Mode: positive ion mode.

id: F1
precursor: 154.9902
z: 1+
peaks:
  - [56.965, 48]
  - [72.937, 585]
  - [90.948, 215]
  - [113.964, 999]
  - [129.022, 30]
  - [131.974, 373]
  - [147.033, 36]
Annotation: Reads as inorganic or metal-containing ion. RT 209 s.

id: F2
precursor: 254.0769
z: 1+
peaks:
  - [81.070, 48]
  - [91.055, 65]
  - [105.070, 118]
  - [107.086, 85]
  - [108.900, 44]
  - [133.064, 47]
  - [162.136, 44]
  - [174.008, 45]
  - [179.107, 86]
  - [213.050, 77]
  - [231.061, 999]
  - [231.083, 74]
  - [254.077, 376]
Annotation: Fragments with one fitting formula: 105.070 C8H9+. No confident formula. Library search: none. RT 215 s.

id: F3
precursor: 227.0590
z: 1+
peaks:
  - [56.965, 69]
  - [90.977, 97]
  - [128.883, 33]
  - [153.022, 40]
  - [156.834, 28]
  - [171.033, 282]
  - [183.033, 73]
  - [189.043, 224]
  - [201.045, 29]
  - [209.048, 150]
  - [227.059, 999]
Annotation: Reads as metal adduct ion. RT 195 s.

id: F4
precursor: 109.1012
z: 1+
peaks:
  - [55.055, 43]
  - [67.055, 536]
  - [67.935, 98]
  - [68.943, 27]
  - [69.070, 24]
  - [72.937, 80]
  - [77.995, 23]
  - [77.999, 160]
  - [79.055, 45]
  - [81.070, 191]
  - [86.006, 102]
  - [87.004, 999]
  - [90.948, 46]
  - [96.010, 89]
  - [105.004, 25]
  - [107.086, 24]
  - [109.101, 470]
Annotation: Ion formula C8H13+; adduct and structure open. RT 206 s.

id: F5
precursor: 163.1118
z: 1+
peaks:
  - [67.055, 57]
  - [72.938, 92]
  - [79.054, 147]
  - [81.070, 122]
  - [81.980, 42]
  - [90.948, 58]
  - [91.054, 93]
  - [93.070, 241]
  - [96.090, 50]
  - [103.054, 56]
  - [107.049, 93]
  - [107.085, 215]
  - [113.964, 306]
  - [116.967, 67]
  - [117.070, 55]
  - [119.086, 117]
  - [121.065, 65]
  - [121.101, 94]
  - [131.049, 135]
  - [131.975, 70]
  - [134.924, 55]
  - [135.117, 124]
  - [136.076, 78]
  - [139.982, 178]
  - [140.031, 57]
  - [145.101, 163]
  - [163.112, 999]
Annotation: Ion formula C11H15O+; adduct and structure open. RT 209 s.
Peaks: 163.112 precursor; 145.101 C11H13+ (H2O lost); 135.117 C10H15+ (CO lost); 121.101 C9H13+ (C2H2O lost); 121.065 C8H9O+ (C3H6 lost); 119.086 C9H11+ (C2H4O lost); 117.070 C9H9+ (C2H6O lost); 107.085 C8H11+ (C3H4O lost); 107.049 C7H7O+ (C4H8 lost); 103.054 C8H7+ (C3H8O lost); 93.070 C7H9+ (C4H6O lost); 91.054 C7H7+ (C4H8O lost); 81.070 C6H9+ (C5H6O lost); 79.054 C6H7+ (C5H8O lost); 67.055 C5H7+ (C6H8O lost)

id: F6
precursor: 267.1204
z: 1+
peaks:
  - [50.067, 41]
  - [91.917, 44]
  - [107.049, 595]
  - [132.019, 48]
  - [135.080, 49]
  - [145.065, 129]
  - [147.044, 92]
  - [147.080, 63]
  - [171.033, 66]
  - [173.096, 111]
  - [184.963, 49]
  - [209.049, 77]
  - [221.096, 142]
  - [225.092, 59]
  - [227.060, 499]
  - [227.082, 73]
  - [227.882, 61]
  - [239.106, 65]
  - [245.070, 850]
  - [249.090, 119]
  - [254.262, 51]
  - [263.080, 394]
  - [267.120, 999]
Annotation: Ion formula C12H20NaO5+; adduct and structure open. This ion alone may not settle the call. RT 191 s.

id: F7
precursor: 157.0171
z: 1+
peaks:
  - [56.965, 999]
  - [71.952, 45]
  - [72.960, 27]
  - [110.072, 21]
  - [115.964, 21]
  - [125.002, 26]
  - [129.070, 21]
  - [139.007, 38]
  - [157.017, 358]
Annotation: Reads as inorganic or metal-containing ion. RT 192 s.

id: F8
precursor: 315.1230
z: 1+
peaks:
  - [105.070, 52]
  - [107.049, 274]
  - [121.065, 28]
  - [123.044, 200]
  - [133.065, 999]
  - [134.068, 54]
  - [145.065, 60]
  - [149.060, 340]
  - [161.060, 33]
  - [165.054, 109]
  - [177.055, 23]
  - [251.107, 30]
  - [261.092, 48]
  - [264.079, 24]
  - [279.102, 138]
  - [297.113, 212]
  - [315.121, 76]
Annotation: Tentatively 6-Hydroxyenterolactone, O=C1OCC(Cc2cccc(O)c2)C1Cc1cc(O)ccc1O or a related isomer (C18H18O5, [M+H]+). Class: Furanoid lignans. RT 212 s.
Peaks: 315.121 precursor; 297.113 C18H17O4+ (H2O lost); 279.102 C18H15O3+ (2 H2O lost); 261.092 C18H13O2+ (3 H2O lost); 165.054 C9H9O3+; 149.060 C9H9O2+; 145.065 C10H9O+; 133.065 C9H9O+; 123.044 C7H7O2+; 107.049 C7H7O+; 105.070 C8H9+
Possible structures for C18H18O5 [M+H]+ (probability): 26% 5-Hydroxyenterolactone, O=C1OCC(Cc2cccc(O)c2)C1Cc1cc(O)cc(O)c1; 10% 4'-Hydroxyenterolactone, O=C1OCC(Cc2ccc(O)c(O)c2)C1Cc1cccc(O)c1; 8% 4-Hydroxyenterolactone, O=C1OCC(Cc2cccc(O)c2)C1Cc1ccc(O)c(O)c1; 4% 6'-Hydroxyenterolactone, O=C1OCC(Cc2cc(O)ccc2O)C1Cc1cccc(O)c1; 4% 6-Hydroxyenterolactone, O=C1OCC(Cc2cccc(O)c2)C1Cc1cc(O)ccc1O; 48% none of these

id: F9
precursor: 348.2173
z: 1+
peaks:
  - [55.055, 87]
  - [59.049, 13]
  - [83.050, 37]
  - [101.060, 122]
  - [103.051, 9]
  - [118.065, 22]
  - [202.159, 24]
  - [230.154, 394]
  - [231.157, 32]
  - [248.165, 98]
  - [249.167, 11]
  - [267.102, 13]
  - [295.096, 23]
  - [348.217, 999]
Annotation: Ion formula probably C20H30NO4+. RT 209 s.
Peaks: 348.217 precursor; 248.165 C15H22NO2+; 230.154 C15H20NO+; 202.159 C14H20N+; 118.065 C8H8N+; 101.060 C5H9O2+; 83.050 C5H7O+; 55.055 C4H7+
Possible structures for C20H30NO4 [M]+ (probability): 13% O=C(O)CCCCCCCC=Cc1cccc[n+]1CCCCC(=O)O (in silico); 4% O=C(O)CCCCCCCC=Cc1ccc[n+](CCCCC(=O)O)c1 (in silico); 83% none of these

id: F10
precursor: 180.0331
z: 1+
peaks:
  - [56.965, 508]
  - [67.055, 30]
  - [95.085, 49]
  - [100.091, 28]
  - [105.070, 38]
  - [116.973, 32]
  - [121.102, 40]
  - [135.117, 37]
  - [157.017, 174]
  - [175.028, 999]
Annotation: Probably not a sample metabolite as such: calcium adduct ion, CaC7H10NO2+. RT 195 s.

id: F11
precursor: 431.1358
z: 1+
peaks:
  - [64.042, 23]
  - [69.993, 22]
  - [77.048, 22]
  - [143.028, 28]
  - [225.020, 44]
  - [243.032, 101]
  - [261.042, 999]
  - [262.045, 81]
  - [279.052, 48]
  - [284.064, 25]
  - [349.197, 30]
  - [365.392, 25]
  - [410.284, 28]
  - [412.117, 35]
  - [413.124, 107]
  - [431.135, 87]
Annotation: Ranked ion formulas (unconfirmed): C18H24N4NaO5S+ (67% of fragment height). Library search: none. RT 193 s.

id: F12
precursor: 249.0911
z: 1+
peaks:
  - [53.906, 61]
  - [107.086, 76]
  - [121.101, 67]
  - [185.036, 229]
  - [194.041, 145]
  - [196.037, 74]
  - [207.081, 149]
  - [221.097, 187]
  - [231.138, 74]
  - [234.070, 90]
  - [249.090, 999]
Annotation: Ion formula C17H13O2+; adduct and structure open. This scan alone may not settle the call. RT 202 s.

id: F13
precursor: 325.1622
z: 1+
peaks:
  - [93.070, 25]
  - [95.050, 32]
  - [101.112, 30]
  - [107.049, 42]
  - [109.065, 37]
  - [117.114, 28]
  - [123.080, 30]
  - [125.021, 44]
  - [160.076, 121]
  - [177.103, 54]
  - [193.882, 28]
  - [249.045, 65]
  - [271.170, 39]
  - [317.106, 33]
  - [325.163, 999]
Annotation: Ion formula probably C15H26NaO6+. This scan alone may not settle the call. RT 203 s.

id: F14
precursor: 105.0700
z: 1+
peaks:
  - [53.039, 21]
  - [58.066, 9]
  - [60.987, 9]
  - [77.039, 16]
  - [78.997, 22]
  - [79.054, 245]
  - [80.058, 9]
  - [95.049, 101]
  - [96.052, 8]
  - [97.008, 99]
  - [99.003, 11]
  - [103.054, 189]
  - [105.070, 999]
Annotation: Ion formula C8H9+; adduct and structure open. This scan alone may not settle the call. RT 215 s.

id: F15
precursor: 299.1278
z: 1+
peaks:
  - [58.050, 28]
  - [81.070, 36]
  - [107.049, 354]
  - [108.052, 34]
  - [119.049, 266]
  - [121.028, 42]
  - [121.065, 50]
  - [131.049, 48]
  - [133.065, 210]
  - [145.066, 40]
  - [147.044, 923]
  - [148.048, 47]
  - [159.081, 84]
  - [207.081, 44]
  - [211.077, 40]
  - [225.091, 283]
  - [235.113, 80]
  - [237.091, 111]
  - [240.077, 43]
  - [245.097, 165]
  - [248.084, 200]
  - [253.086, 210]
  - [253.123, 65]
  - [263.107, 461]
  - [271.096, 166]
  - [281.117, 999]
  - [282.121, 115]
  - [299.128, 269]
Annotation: [M+H]+ of C18H18O4, probably Enterolactone, O=C1OCC(Cc2cccc(O)c2)C1Cc1cccc(O)c1. RT 202 s.
Peaks: 299.128 precursor; 281.117 C18H17O3+ (H2O lost); 271.096 C16H15O4+ (C2H4 lost); 263.107 C18H15O2+ (2 H2O lost); 253.123 C17H17O2+ (CH2O2 lost); 253.086 C16H13O3+ (C2H6O lost); 248.084 C17H12O2+•; 245.097 C18H13O+ (3 H2O lost); 237.091 C16H13O2+ (C2H6O2 lost); 235.113 C17H15O+ (CH2O2 + H2O lost); 225.091 C15H13O2+ (C3H6O2 lost); 207.081 C15H11O+ (C3H8O3 lost); 159.081 C11H11O+; 147.044 C9H7O2+; 133.065 C9H9O+; 131.049 C9H7O+; 121.065 C8H9O+; 121.028 C7H5O2+; 119.049 C8H7O+; 107.049 C7H7O+
Possible structures for C18H18O4 [M+H]+ (probability): 74% Enterolactone, O=C1OCC(Cc2cccc(O)c2)C1Cc1cccc(O)c1; 26% none of these

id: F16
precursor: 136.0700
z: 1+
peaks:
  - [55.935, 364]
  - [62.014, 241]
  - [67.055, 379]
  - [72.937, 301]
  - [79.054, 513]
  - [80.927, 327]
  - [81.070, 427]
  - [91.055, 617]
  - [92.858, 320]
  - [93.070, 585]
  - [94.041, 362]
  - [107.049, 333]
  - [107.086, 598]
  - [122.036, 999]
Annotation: No confident formula. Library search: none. RT 198 s.

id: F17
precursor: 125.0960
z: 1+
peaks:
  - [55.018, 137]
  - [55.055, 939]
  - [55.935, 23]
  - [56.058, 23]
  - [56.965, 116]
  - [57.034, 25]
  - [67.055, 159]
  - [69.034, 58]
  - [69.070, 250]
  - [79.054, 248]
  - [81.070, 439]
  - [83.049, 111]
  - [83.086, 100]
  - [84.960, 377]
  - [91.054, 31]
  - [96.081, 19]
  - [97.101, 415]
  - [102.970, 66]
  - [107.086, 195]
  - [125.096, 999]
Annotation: Ion C8H13O+, likely [M+H]+ of C8H12O; structure open. RT 191 s.
Peaks: 125.096 precursor; 107.086 C8H11+ (H2O lost); 97.101 C7H13+ (CO lost); 83.086 C6H11+ (C2H2O lost); 83.049 C5H7O+ (C3H6 lost); 81.070 C6H9+ (C2H4O lost); 79.054 C6H7+ (C2H6O lost); 69.070 C5H9+ (C3H4O lost); 69.034 C4H5O+ (C4H8 lost); 67.055 C5H7+ (C3H6O lost); 55.055 C4H7+ (C4H6O lost); 55.018 C3H3O+ (C5H10 lost)

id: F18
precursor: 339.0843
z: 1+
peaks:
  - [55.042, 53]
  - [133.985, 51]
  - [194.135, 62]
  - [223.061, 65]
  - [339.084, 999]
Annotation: Ion formula probably C17H16NaO6+. This scan alone may not settle the call. RT 191 s.
Peaks: 339.084 precursor; 223.061 C11H11O5+

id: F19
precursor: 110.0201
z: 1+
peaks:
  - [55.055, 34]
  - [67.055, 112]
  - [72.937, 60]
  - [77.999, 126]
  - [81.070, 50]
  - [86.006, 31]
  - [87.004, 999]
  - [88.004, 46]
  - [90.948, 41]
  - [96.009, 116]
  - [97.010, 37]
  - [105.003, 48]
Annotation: Probably not a sample metabolite as such: magnesium adduct ion, MgC2H4N3O+. This scan alone may not settle the call. RT 200 s.

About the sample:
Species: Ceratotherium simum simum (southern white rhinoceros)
Instrument: Q Exactive
Sample: material: feces; extract: methanol-water (1:1); latitude and longitude as deposited: 32.88 N, 117.23 W; health: healthy; sex: female; method: C18 reverse phase, positive ESI, Q Exactive; setting: zoo
Study: SD Zoo - Rhino fecal samples 2019
Keywords: Rhino, fecal
